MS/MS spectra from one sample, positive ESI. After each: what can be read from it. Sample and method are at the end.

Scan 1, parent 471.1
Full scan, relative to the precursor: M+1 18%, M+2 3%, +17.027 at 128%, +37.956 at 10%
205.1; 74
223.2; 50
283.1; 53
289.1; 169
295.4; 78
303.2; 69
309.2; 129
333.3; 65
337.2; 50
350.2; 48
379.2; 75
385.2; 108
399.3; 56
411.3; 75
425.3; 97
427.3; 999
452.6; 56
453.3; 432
Best ion formula, uncertain: C21H27O12+. The call may need more than this one scan. Observed at 43.6 min. CE 35.

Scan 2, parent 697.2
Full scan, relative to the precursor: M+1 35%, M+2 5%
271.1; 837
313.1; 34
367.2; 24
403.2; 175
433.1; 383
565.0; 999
Ion formula C31H37O18+; adduct and structure open. This scan alone may not settle the call. Observed at 43.8 min. CE 35.

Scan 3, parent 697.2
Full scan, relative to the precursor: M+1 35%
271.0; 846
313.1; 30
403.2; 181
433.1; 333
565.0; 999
Ion C31H37O18+, likely [M+H]+ of C31H36O18; structure open. This scan alone may not settle the call. (p = 0.90). Observed at 43.8 min. CE 35.

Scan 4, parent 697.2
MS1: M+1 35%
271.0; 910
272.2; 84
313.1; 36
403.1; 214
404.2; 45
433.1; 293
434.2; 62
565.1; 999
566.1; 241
Ion C31H37O18+, likely [M+H]+ of C31H36O18; structure open. This scan alone may not settle the call. (p = 0.90). Observed at 43.8 min. CE 35.

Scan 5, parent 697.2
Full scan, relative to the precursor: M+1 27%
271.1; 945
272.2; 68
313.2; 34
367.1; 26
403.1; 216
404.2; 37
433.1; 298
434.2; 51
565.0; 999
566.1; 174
Ion formula C31H37O18+; adduct and structure open. This scan alone may not settle the call. Observed at 43.9 min. CE 35.

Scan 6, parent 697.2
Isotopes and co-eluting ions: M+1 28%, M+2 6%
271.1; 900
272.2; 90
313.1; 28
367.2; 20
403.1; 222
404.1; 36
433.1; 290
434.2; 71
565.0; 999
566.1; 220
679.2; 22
Ion formula C31H37O18+; adduct and structure open. This scan alone may not settle the call. Observed at 43.9 min. CE 35.

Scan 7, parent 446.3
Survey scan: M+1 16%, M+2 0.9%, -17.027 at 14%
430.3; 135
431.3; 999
Best ion formula, uncertain: C19H44NO10+. Another ion of the same compound would help confirm this. Observed at 43.9 min. CE 35.

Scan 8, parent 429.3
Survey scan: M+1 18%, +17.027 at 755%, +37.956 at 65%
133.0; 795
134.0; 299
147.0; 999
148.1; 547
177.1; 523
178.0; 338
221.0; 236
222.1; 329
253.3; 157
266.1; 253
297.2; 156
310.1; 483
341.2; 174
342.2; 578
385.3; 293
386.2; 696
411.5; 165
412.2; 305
Best ion formula, uncertain: C19H41O10+. This scan alone may not settle the call. Observed at 43.9 min. CE 35.

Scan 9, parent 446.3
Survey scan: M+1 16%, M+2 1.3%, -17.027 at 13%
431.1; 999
Best ion formula, uncertain: C19H44NO10+. Another ion of the same compound would help confirm this. Observed at 43.9 min. CE 35.

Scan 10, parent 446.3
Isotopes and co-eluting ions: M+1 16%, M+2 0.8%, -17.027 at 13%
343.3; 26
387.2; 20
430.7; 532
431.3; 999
Best ion formula, uncertain: C19H44NO10+. Another ion of the same compound would help confirm this. Observed at 44.0 min. CE 35.

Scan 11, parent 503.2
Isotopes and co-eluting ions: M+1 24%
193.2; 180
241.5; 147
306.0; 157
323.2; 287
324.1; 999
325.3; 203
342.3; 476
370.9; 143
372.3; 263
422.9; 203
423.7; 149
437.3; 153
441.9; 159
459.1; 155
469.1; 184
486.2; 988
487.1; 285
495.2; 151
Best ion formula, uncertain: C24H39O11+. The call may need more than this one scan. Observed at 44.0 min. CE 35.

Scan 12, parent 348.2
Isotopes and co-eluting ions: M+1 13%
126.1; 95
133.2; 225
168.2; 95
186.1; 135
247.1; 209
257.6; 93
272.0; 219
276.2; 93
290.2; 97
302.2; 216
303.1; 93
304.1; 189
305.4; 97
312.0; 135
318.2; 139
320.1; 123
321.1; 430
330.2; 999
Best ion formula, uncertain: C16H30NO7+. The call may need more than this one scan. Observed at 44.0 min. CE 35.

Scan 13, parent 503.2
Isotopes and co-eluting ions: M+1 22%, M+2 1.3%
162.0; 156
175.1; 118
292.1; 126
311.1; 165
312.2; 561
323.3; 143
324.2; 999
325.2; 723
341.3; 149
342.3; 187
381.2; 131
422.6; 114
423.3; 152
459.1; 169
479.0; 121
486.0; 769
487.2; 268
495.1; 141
Best ion formula, uncertain: C24H39O11+. The call may need more than this one scan. Observed at 44.0 min. CE 35.

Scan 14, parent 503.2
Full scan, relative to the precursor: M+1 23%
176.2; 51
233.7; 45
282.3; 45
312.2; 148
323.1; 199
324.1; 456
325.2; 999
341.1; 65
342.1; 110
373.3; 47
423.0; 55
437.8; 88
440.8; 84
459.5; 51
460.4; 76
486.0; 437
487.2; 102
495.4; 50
Best ion formula, uncertain: C24H39O11+. The call may need more than this one scan. Observed at 44.1 min. CE 35.

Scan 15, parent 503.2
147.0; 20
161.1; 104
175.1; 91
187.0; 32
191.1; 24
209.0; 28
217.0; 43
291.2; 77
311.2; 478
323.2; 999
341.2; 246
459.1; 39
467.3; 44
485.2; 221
Best ion formula, uncertain: C26H31O10+. The call may need more than this one scan. The spectrum may be mixed. Observed at 44.2 min. CE 35.

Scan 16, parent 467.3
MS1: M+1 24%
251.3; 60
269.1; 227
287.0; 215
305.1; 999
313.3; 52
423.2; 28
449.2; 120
Ion formula C22H43O10+; adduct and structure open. This scan alone may not settle the call. Observed at 44.2 min. CE 35.

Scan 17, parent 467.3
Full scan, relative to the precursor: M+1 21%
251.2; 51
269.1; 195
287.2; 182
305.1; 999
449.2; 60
Ion formula C22H43O10+; adduct and structure open. This scan alone may not settle the call. Observed at 44.3 min. CE 35.

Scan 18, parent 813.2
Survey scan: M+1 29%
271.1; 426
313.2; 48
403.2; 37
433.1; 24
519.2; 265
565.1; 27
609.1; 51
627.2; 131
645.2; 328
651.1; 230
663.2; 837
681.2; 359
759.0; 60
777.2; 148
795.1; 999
Ion formula C35H41O22+; adduct and structure open. This scan alone may not settle the call. Observed at 44.5 min. CE 35.

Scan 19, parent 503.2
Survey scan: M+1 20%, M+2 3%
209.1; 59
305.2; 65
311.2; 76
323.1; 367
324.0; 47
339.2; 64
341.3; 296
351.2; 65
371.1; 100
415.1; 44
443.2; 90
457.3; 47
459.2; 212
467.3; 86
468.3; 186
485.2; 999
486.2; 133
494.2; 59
Best ion formula, uncertain: C24H39O11+. The call may need more than this one scan. Observed at 44.5 min. CE 35.

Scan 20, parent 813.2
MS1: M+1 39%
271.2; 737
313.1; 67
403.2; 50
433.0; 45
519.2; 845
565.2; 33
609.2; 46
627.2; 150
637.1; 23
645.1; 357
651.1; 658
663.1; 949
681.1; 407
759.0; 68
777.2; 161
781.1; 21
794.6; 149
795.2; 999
Ion formula C35H41O22+; adduct and structure open. This scan alone may not settle the call. Observed at 44.5 min. CE 35.

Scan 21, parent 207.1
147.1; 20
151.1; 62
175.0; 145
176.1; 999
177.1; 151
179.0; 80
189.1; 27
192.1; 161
Best ion formula, uncertain: C12H15O3+. This scan alone may not settle the call. Observed at 44.6 min. CE 35.

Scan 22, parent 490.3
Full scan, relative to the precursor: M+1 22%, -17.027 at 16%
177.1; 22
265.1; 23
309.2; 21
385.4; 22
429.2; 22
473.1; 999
Best ion formula, uncertain: C21H48NO11+. The call may need more than this one scan. Observed at 44.6 min. CE 35.

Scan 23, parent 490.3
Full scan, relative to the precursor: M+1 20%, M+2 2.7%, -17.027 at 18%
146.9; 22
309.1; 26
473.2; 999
Best ion formula, uncertain: C21H48NO11+. The call may need more than this one scan. Observed at 44.7 min. CE 35.

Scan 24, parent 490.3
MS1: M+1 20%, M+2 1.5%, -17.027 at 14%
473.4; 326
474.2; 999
Best ion formula, uncertain: C21H48NO11+. The call may need more than this one scan. Observed at 44.7 min. CE 35.

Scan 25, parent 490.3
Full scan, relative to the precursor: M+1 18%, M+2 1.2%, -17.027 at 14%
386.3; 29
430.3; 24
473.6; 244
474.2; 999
Best ion formula, uncertain: C21H48NO11+. The call may need more than this one scan. Observed at 44.7 min. CE 35.

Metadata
Listed for the study as a whole: Petroselinum crispum, blank sample
Instrument: LTQ-FT (Thermo Fisher Scientific)
Sample metadata: tissue: shoot; cultivar: Paramount; treatment: greenhouse grown, 15N labeled; organism: Petroselinum crispum
Dataset: LC-MS analysis of parsley
